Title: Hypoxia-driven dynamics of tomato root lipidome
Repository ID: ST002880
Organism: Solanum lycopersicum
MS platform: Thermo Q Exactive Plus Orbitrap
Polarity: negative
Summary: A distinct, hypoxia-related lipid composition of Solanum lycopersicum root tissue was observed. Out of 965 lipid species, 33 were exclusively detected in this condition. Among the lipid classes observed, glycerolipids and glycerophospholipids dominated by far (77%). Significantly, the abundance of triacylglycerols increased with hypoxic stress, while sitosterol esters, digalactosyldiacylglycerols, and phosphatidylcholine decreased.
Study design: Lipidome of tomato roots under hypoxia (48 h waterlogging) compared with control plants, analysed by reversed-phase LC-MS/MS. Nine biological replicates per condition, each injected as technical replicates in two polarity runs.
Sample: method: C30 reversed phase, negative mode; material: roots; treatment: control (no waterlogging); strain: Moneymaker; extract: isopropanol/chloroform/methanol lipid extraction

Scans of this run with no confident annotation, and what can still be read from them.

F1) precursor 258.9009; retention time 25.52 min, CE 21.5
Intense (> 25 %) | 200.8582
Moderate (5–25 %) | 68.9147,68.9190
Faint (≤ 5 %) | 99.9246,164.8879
Likely inorganic or metal-containing ion. This scan alone may not settle the call.

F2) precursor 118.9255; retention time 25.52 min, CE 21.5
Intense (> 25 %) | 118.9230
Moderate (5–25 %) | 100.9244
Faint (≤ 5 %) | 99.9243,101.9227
Likely inorganic or metal-containing ion.

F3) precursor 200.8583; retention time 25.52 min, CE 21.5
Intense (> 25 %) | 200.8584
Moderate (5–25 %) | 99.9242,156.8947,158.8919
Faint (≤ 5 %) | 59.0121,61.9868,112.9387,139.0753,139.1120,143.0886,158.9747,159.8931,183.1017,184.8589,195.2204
Likely inorganic or metal-containing ion. The spectrum may be mixed.

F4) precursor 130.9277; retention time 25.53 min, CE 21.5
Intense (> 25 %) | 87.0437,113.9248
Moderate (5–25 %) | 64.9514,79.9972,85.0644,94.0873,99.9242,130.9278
Likely inorganic or metal-containing ion. The spectrum may be mixed.

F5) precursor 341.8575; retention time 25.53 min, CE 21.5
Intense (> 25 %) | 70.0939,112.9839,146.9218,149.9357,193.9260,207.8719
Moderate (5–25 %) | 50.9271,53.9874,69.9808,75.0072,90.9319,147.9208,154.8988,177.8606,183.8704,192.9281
Likely inorganic or metal-containing ion.

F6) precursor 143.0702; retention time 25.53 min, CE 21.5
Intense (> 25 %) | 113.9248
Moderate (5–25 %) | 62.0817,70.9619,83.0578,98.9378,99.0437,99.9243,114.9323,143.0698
Likely inorganic or metal-containing ion. This scan alone may not settle the call. The spectrum may be mixed.

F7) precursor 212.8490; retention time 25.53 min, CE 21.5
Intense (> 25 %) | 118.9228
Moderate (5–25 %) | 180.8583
Likely inorganic or metal-containing ion. The spectrum may be mixed.

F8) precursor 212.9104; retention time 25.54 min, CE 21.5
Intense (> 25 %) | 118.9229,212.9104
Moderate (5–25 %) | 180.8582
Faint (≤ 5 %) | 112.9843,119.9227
Likely inorganic or metal-containing ion.

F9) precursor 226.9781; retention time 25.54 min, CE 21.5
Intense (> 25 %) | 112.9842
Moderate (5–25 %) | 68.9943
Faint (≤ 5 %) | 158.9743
Likely inorganic or metal-containing ion. This scan alone may not settle the call.

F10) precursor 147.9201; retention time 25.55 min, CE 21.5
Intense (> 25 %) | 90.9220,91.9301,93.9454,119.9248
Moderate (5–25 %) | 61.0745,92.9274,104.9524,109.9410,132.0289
Likely inorganic or metal-containing ion.

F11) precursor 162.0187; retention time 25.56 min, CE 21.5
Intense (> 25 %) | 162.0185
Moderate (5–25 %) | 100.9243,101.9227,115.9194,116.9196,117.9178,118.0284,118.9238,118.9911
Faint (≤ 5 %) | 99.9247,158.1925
Likely inorganic or metal-containing ion. The spectrum may be mixed.

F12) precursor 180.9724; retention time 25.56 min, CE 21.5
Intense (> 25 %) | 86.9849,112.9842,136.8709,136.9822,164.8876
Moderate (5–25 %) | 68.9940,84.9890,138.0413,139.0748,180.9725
Likely inorganic or metal-containing ion. The spectrum may be mixed.

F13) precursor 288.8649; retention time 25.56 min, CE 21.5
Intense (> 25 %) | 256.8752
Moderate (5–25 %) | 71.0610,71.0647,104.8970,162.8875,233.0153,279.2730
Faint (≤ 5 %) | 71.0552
Likely inorganic or metal-containing ion.

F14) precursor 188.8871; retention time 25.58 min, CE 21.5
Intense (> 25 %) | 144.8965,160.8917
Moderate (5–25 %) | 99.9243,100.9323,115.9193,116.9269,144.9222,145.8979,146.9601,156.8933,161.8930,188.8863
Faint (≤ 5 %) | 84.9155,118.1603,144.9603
Likely inorganic or metal-containing ion.

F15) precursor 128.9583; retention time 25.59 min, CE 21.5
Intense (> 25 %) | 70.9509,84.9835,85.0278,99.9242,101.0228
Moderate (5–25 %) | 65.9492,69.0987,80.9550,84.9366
Likely inorganic or metal-containing ion. This scan alone may not settle the call. The spectrum may be mixed.

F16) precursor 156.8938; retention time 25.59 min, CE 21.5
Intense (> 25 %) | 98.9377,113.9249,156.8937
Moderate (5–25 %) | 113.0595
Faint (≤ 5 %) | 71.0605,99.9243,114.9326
Likely inorganic or metal-containing ion. The spectrum may be mixed.
